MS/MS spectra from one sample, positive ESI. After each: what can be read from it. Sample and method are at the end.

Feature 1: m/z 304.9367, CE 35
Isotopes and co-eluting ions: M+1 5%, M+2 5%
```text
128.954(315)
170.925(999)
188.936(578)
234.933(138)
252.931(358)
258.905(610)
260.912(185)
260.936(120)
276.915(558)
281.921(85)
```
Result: Reads as inorganic or metal-containing ion. RT 20.4 min.

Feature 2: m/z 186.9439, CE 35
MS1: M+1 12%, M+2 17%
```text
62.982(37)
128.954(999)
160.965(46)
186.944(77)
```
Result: Reads as inorganic or metal-containing ion. RT 20.9 min.

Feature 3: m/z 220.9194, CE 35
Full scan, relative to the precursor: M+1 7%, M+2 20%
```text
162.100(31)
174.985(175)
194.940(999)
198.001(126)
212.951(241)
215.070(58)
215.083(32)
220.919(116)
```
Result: Reads as inorganic or metal-containing ion. RT 20.4 min.

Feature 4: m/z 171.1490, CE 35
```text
72.045(431) (C3H6NO+ loss of C6H13N)
83.086(129) (C6H11+ loss of C3H8N2O)
89.071(608) (C3H9N2O+ loss of C6H10)
100.113(179) (C6H14N+ loss of C3H5NO)
125.107(993) (C7H13N2+ loss of C2H6O)
130.933(105)
142.147(184)
148.943(216)
166.954(91)
171.149(999) (C9H19N2O+ precursor)
```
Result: C9H19N2O+; most likely C9H18N2O as [M+H]+. No structure assigned. This scan alone may not settle the call. The spectrum may be mixed. RT 21.3 min.
Possible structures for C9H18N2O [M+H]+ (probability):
  3-Cyclohexyl-1,1-dimethylurea, CN(C)C(=O)NC1CCCCC1 (0.14)
  none of these (0.86)

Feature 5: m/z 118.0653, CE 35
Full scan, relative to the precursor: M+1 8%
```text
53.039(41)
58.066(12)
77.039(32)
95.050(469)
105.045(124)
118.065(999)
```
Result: Tentative composition C8H8N+. RT 20.7 min.

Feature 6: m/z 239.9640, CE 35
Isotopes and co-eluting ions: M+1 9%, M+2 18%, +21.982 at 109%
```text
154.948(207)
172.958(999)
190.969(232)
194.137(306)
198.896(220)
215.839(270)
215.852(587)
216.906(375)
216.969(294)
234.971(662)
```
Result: Reads as inorganic or metal-containing ion. RT 20.8 min.

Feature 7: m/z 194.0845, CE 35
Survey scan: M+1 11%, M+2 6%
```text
58.066(78) (C3H8N+ loss of C4H8O3S)
59.050(26) (C3H7O+ loss of C4H9NO2S)
71.074(50)
72.081(607) (C4H10N+ loss of C3H6O3S)
107.049(22)
123.011(186) (C3H7O3S+ loss of C4H9N)
135.044(250)
141.021(36)
147.080(37)
194.085(999) (C7H16NO3S+ precursor)
```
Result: Tentative composition C7H16NO3S+. RT 20.4 min.

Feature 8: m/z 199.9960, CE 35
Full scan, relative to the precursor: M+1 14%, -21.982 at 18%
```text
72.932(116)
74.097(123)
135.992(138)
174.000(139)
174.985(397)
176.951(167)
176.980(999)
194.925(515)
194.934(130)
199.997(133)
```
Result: Reads as inorganic or metal-containing ion. RT 21.0 min.

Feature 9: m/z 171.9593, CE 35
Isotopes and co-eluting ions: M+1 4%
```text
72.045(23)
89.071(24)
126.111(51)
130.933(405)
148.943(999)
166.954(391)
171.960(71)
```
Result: Reads as inorganic or metal-containing ion. RT 20.6 min.

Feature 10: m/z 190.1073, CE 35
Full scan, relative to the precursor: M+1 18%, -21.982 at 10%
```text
50.998(36)
60.091(41)
61.941(40)
96.096(43)
98.061(406) (C5H8NO+ loss of C3H8O3)
116.071(999) (C5H10NO2+ loss of C3H6O2)
148.944(65)
149.024(135)
166.954(64)
190.108(413) (C8H16NO4+ precursor)
```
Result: Tentative composition C8H16NO4+. This spectrum alone may not be enough to confirm it. RT 20.3 min.

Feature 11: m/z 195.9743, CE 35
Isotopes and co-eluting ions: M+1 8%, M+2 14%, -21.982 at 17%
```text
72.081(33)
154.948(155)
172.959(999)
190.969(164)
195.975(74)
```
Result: Reads as inorganic or metal-containing ion. RT 21.3 min.

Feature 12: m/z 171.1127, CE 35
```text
72.045(235) (C3H6NO+ loss of C5H9NO)
83.086(78) (C6H11+ loss of C2H4N2O2)
89.072(329) (C3H9N2O+ loss of C5H6O)
100.112(88) (C6H14N+ loss of C2HNO2)
113.108(38) (C6H13N2+ loss of C2H2O2)
125.108(591) (C7H13N2+ loss of CH2O2)
130.933(44)
142.146(115)
148.944(87)
171.113(999) (C8H15N2O2+ precursor)
```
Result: C8H15N2O2+; most likely C8H14N2O2 as [M+H]+. No structure assigned. The spectrum may be mixed. RT 20.5 min.

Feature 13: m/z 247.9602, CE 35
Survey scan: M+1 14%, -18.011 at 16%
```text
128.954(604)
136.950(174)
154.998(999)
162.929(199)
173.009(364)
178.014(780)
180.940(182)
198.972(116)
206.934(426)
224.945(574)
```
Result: Reads as inorganic or metal-containing ion. RT 20.9 min.

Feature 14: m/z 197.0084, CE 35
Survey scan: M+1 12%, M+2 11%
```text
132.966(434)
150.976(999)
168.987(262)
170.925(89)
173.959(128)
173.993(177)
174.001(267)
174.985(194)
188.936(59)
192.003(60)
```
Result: Reads as inorganic or metal-containing ion. RT 20.8 min.

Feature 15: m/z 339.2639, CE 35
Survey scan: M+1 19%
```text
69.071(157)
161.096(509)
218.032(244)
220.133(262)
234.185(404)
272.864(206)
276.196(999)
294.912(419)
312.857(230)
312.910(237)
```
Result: Low-mass fragments fit 69.071 C5H9+. No formula scored well. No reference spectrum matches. RT 20.6 min.

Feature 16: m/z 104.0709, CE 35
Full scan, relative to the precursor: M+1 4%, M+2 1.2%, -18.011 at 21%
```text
57.034(150) (C3H5O+ loss of CH5NO)
58.066(918) (C3H8N+ loss of CH2O2)
60.081(96) (C3H10N+ loss of CO2)
62.061(136) (C2H8NO+ loss of C2H2O)
62.930(204)
80.901(80)
85.077(86)
86.061(772) (C4H8NO+ loss of H2O)
86.911(101)
104.071(999) (C4H10NO2+ precursor)
```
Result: [M+H]+ of C4H9NO2; best candidate, uncertain: 3-aminoisobutanoic acid, CC(CN)C(=O)O. RT 20.5 min.
Possible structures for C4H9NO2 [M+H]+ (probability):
  3-aminoisobutanoic acid, CC(CN)C(=O)O (0.69)
  none of these (0.31)

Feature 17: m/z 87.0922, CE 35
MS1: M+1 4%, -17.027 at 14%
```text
53.039(31)
58.066(29)
70.066(999) (C4H8N+ loss of NH3)
87.092(186) (C4H11N2+ precursor)
```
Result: C4H11N2+; most likely C4H10N2 as [M+H]+. No structure assigned. RT 21.4 min.
Possible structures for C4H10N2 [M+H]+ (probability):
  2-methylprop-1-ene-1,1-diamine, CC(C)=C(N)N (0.11)
  1-imino-2-methylpropan-2-amine, CC(C)(N)C=N (0.04)
  but-3-ene-1,1-diamine, C=CCC(N)N (0.04)
  2-(methylideneamino)propan-2-amine, C=NC(C)(C)N (0.04)
  pyrrolidin-3-amine, NC1CCNC1 (0.03)
  none of these (0.74)

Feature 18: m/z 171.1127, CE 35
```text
72.045(258) (C3H6NO+ loss of C5H9NO)
83.086(62) (C6H11+ loss of C2H4N2O2)
89.071(347) (C3H9N2O+ loss of C5H6O)
100.112(110) (C6H14N+ loss of C2HNO2)
113.107(38) (C6H13N2+ loss of C2H2O2)
125.107(600) (C7H13N2+ loss of CH2O2)
130.933(39)
142.147(108)
148.944(88)
171.113(999) (C8H15N2O2+ precursor)
```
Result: C8H15N2O2+; most likely C8H14N2O2 as [M+H]+. No structure assigned. The spectrum may be mixed. RT 21.0 min.

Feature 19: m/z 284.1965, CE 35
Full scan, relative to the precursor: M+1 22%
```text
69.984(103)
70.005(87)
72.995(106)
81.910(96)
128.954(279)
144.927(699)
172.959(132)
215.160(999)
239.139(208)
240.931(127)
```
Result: Reads as inorganic or metal-containing ion. This scan alone may not settle the call. RT 20.4 min.

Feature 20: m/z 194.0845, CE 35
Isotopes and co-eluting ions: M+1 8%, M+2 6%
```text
58.066(79) (C3H8N+ loss of C4H8O3S)
70.066(16)
71.074(55)
72.081(707) (C4H10N+ loss of C3H6O3S)
123.011(212) (C3H7O3S+ loss of C4H9N)
135.044(277)
141.022(52)
147.080(47)
170.976(33)
194.085(999) (C7H16NO3S+ precursor)
```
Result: Tentative composition C7H16NO3S+. RT 20.9 min.

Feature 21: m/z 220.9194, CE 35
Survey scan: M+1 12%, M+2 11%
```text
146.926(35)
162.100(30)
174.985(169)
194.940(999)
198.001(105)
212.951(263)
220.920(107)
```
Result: Reads as inorganic or metal-containing ion. RT 20.8 min.

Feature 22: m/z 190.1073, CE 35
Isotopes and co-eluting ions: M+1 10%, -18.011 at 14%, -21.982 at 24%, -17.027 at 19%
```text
76.008(52)
94.038(44)
98.061(419) (C5H8NO+ loss of C3H8O3)
116.071(999) (C5H10NO2+ loss of C3H6O2)
126.057(43)
130.933(84)
148.944(93)
149.024(91)
166.954(45)
190.108(477) (C8H16NO4+ precursor)
```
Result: Tentative composition C8H16NO4+. This spectrum alone may not be enough to confirm it. RT 20.7 min.

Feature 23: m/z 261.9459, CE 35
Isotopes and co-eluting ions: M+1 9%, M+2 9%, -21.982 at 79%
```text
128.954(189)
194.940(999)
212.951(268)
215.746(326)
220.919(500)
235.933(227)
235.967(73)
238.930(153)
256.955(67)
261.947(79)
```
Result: Reads as inorganic or metal-containing ion. RT 20.7 min.

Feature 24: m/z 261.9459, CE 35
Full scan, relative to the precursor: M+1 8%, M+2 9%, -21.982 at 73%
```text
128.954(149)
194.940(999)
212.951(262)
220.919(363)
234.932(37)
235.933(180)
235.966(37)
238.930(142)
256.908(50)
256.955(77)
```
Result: Reads as inorganic or metal-containing ion. RT 21.3 min.

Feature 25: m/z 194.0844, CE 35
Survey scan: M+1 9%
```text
58.066(71) (C3H8N+ loss of C4H8O3S)
59.050(29) (C3H7O+ loss of C4H9NO2S)
71.074(61)
72.081(665) (C4H10N+ loss of C3H6O3S)
123.011(200) (C3H7O3S+ loss of C4H9N)
135.044(305)
141.022(32)
147.081(41)
149.060(39)
194.085(999) (C7H16NO3S+ precursor)
```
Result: Tentative composition C7H16NO3S+. RT 21.3 min.

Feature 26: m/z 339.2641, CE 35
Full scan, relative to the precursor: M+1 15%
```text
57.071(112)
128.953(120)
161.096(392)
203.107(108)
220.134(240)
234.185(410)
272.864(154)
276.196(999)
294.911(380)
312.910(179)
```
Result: No formula scored well. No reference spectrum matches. RT 21.4 min.

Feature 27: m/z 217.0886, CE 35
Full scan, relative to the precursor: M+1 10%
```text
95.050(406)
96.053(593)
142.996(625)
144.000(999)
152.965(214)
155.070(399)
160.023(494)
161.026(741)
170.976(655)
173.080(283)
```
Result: Neutral losses: C4H8 to 161.026. Low-mass fragments fit 95.050 C6H7O+. No formula scored well. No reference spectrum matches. RT 21.1 min.

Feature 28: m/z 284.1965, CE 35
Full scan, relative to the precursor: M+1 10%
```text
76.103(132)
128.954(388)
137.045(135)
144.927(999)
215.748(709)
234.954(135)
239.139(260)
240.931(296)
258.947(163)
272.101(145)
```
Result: Reads as inorganic or metal-containing ion. This scan alone may not settle the call. RT 21.2 min.

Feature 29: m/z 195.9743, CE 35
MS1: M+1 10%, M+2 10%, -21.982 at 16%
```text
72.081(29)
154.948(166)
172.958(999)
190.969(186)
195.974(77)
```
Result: Reads as inorganic or metal-containing ion. RT 20.5 min.

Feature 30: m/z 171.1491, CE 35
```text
72.045(424) (C3H6NO+ loss of C6H13N)
83.086(131) (C6H11+ loss of C3H8N2O)
89.072(569) (C3H9N2O+ loss of C6H10)
100.113(167) (C6H14N+ loss of C3H5NO)
125.107(999) (C7H13N2+ loss of C2H6O)
130.933(119)
142.146(188)
148.944(252)
166.954(115)
171.149(896) (C9H19N2O+ precursor)
```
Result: C9H19N2O+; most likely C9H18N2O as [M+H]+. No structure assigned. The spectrum may be mixed. RT 20.7 min.

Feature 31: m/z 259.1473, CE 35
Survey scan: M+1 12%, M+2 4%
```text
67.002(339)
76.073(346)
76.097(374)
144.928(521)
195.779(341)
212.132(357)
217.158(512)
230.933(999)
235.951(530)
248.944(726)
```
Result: Reads as inorganic or metal-containing ion. This scan alone may not settle the call. RT 20.7 min.

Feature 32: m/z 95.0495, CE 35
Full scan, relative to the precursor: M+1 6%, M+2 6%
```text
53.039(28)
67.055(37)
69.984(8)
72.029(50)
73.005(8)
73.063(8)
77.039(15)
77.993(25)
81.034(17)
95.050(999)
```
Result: Neutral losses: H2O to 77.039, CO to 67.055, C2H2O to 53.039. Low-mass fragments fit 81.034 C5H5O+, 77.039 C6H5+. No formula scored well. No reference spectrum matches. RT 21.4 min.

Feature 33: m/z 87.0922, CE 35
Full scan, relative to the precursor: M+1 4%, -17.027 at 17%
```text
53.039(31)
58.066(34)
70.066(999) (C4H8N+ loss of NH3)
87.092(197) (C4H11N2+ precursor)
```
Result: C4H11N2+; most likely C4H10N2 as [M+H]+. No structure assigned. RT 20.5 min.
Possible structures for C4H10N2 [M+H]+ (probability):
  2-methylprop-1-ene-1,1-diamine, CC(C)=C(N)N (0.11)
  1-imino-2-methylpropan-2-amine, CC(C)(N)C=N (0.04)
  but-3-ene-1,1-diamine, C=CCC(N)N (0.04)
  2-(methylideneamino)propan-2-amine, C=NC(C)(C)N (0.04)
  pyrrolidin-3-amine, NC1CCNC1 (0.03)
  none of these (0.74)

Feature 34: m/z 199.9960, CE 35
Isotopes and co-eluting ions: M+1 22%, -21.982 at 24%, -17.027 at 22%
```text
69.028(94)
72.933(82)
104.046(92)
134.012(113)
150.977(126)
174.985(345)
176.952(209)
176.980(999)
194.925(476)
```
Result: Reads as inorganic or metal-containing ion. RT 20.6 min.

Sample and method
Acquired on: Q Exactive
Run type: blank
Method: HILIC positive mode DDA
Title: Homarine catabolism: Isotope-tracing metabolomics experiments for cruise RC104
